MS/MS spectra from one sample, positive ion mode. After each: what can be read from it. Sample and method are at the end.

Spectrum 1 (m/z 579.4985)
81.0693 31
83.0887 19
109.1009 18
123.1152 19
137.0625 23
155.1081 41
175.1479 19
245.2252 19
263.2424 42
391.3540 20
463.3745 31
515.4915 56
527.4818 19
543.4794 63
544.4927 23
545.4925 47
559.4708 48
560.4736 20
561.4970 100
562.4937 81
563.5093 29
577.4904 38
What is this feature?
Best ion formula, uncertain: C36H67O5+. Some main peaks are unassigned, so the spectrum may be mixed. RT 768 s.

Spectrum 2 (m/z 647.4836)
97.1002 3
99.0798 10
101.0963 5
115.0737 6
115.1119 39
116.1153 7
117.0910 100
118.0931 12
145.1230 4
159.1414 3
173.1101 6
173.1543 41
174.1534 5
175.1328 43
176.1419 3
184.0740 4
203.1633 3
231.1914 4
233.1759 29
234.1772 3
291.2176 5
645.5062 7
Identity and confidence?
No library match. Formula: undetermined. Fragments with one fitting formula: 117.0910 C6H13O2+, 115.1119 C7H15O+, 101.0963 C6H13O+, 99.0798 C6H11O+. RT 769 s.

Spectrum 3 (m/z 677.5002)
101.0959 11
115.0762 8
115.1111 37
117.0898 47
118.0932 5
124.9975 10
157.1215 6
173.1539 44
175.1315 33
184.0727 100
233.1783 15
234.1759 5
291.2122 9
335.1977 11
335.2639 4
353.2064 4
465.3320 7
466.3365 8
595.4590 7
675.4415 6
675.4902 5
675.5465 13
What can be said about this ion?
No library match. Formula: undetermined. Fragments with one fitting formula: 173.1539 C10H21O2+, 101.0959 C6H13O+. RT 770 s.

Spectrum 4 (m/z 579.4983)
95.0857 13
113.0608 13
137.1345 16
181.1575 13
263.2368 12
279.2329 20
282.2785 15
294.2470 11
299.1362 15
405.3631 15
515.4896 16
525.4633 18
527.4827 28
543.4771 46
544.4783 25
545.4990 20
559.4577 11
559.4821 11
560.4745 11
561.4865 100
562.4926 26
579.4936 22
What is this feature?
Composition C36H67O5+; not identified further. RT 767 s.

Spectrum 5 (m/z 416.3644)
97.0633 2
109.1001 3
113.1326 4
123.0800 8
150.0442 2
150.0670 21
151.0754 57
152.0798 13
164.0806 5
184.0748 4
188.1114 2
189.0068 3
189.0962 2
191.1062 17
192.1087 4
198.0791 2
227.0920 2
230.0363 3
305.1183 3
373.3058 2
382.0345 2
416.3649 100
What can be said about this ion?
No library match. Tentative formulas, best first: C24H51NO2P+, score 0.10. Fragments with one fitting formula: 151.0754 C9H11O2+, 123.0800 C8H11O+, 113.1326 C8H17+. RT 794 s.

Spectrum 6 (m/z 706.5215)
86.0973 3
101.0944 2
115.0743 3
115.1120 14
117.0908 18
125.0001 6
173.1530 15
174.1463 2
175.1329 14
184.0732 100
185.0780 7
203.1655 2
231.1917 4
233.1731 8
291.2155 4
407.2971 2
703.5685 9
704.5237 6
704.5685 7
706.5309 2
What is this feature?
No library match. Formula: undetermined. Fragments with one fitting formula: 117.0908 C6H13O2+, 115.1120 C7H15O+. RT 788 s.

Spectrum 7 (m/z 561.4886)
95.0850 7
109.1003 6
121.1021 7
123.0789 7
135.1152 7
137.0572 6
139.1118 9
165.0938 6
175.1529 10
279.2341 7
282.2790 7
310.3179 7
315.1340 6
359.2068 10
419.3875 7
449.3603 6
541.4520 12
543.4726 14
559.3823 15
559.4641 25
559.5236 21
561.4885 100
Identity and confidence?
Best ion formula, uncertain: C36H65O4+. This scan alone may not settle the call. RT 778 s.

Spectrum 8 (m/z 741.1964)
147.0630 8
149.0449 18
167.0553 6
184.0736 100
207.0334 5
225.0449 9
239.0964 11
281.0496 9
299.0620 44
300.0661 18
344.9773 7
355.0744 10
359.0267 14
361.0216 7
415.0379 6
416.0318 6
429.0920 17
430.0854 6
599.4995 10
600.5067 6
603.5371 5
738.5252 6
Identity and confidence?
Reads as siloxane background ion. Estimated probability 0.95. RT 775 s.

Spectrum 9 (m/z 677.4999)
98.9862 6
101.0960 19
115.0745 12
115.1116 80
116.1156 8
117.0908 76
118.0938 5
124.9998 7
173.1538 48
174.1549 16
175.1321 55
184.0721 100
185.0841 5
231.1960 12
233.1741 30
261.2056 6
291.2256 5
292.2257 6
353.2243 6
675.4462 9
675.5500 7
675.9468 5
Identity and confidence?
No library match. Formula: undetermined. Fragments with one fitting formula: 173.1538 C10H21O2+, 117.0908 C6H13O2+, 115.1116 C7H15O+, 101.0960 C6H13O+. RT 772 s.

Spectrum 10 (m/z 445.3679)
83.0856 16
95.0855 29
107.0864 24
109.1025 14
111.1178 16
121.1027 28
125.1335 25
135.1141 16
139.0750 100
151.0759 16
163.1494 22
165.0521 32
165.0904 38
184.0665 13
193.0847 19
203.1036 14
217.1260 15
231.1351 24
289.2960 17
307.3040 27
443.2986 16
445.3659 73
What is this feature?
Best ion formula, uncertain: C29H49O3+. RT 780 s.

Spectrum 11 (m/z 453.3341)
86.0965 2
141.0467 1
153.0559 2
156.9932 2
179.1056 2
182.9890 2
185.0160 2
186.1474 2
187.0373 54 C9H8NaO3+
188.0426 5
202.0299 2
205.0509 2
311.0869 2
334.8001 2
363.2075 3
367.1783 2
385.9266 2
389.2227 2
419.9657 2
451.1970 2
451.2351 3
453.3352 100 C28H46NaO3+ (precursor)
Annotation?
Best ion formula, uncertain: C28H46NaO3+. Another ion of the same compound would help confirm this. Estimated probability 0.76. RT 783 s.

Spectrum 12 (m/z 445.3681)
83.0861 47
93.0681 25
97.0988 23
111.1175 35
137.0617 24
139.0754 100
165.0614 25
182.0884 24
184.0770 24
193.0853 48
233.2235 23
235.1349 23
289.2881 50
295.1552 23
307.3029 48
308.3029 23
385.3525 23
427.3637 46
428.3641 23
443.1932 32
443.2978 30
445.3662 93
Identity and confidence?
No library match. Formula: undetermined. Fragments with one fitting formula: 139.0754 C8H11O2+. RT 778 s.

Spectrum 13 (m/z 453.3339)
126.0295 3
151.1453 2
163.0085 2
175.1461 3
178.9811 2
184.0762 5
187.0372 81 C9H8NaO3+
188.0385 6
202.0080 2
205.0469 5
205.0795 2
206.0391 2
222.1150 2
304.9785 2
324.9549 2
343.8159 2
419.2390 2
427.3245 3
450.2503 2
450.2903 5
451.2101 3
453.3351 100 C28H46NaO3+ (precursor)
What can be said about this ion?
Best ion formula, uncertain: C28H46NaO3+. Another ion of the same compound would help confirm this. Estimated probability 0.80. RT 782 s.

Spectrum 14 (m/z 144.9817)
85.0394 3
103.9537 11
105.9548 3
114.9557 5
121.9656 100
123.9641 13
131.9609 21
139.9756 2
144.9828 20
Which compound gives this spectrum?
Reads as inorganic or metal-containing ion. Estimated probability 0.80. RT 794 s.

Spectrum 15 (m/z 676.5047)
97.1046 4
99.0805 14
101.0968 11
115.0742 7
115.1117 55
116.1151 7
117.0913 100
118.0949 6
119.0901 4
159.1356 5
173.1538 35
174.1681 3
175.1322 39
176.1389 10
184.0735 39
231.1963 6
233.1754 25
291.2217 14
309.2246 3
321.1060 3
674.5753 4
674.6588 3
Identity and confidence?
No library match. Formula: undetermined. Fragments with one fitting formula: 173.1538 C10H21O2+, 117.0913 C6H13O2+, 115.1117 C7H15O+, 99.0805 C6H11O+. RT 784 s.

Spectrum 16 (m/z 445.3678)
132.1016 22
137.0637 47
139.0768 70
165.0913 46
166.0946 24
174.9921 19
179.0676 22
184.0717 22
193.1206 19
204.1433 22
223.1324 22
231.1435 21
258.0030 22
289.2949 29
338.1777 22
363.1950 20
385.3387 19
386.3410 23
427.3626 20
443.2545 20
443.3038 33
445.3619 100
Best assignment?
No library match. Formula: undetermined. Fragments with one fitting formula: 165.0913 C10H13O2+, 132.1016 C6H14NO2+. RT 765 s.

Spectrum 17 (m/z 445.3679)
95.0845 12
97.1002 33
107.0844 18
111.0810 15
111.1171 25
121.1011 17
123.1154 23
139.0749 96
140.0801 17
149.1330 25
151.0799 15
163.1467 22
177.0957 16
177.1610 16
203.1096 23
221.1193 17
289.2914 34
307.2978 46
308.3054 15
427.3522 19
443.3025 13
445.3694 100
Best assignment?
Composition C29H49O3+; not identified further. RT 780 s.

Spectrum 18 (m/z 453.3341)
110.0633 3
143.9107 2
146.9119 2
163.0741 3
180.9872 4
183.0868 3
184.0701 7
185.0167 3
186.0253 2
186.9954 3
187.0371 88 C9H8NaO3+
188.0412 5
193.0812 5
199.0092 2
213.9785 3
221.0635 2
278.7660 4
388.7852 3
392.2507 3
421.7792 3
451.3026 3
453.3350 100 C28H46NaO3+ (precursor)
Annotation?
Best ion formula, uncertain: C28H46NaO3+. Another ion of the same compound would help confirm this. Estimated probability 0.78. RT 781 s.

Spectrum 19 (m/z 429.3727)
85.1027 2
149.0963 8 C10H13O+
163.1120 8 C11H15O+
165.0908 41 C10H13O2+
166.0942 4
175.1105 2
177.0899 10 C11H13O2+
179.1084 3
184.0719 2
187.1073 2
191.1061 6 C12H15O2+
201.1276 2 C14H17O+
203.1054 2
205.1232 5
219.1382 3 C14H19O2+
233.1514 3
275.2024 2
373.3112 2
401.3416 2 C27H45O2+ loss of C2H4
411.3611 2 C29H47O+ loss of H2O
427.3033 2
429.3733 100 C29H49O2+ (precursor)
What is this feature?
Likely formula C29H48O2 ([M+H]+, ion C29H49O2+). Class: Prenol lipids. Estimated probability 0.71. RT 771 s.
Structure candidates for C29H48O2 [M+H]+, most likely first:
  C=C(C)CCCC(C)CCCC(C)CCCC1(C)CCc2c(C)c(O)c(C)c(C)c2O1: 0.30
  C=C(C)C(CCC(C)CCCC(C)C)CCC1(C)CCc2c(C)c(O)c(C)c(C)c2O1: 0.03
  other: 0.67

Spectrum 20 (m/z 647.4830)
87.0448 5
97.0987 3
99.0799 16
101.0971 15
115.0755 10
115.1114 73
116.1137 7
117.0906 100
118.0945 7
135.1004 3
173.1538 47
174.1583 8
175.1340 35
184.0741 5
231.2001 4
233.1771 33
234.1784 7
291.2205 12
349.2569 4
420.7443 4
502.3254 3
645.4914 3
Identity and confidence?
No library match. Formula: undetermined. Fragments with one fitting formula: 173.1538 C10H21O2+, 117.0906 C6H13O2+, 115.1114 C7H15O+, 115.0755 C6H11O2+, 99.0799 C6H11O+. RT 770 s.

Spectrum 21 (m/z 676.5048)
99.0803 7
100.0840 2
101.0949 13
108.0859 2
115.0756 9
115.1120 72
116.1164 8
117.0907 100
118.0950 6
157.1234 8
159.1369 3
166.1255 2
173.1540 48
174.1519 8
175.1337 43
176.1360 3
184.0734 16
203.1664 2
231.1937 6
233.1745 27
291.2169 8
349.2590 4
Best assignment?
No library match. Tentative formulas, best first: C42H66N3O4+, score 0.23. Fragments with one fitting formula: 173.1540 C10H21O2+, 117.0907 C6H13O2+, 115.1120 C7H15O+, 115.0756 C6H11O2+, 99.0803 C6H11O+. RT 786 s.

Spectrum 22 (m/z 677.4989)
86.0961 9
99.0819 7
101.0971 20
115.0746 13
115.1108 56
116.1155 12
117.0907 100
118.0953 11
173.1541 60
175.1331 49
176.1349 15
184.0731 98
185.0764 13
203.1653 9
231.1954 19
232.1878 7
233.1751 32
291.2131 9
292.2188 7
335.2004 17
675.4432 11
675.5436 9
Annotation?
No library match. Formula: undetermined. Fragments with one fitting formula: 117.0907 C6H13O2+, 86.0961 C5H12N+. RT 771 s.

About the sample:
Sample origin: Homo sapiens
Instrument: maXis 4G
Preparation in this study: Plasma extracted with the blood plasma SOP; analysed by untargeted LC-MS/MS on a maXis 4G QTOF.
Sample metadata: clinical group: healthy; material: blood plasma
Title: Nobel twin study blood plasma
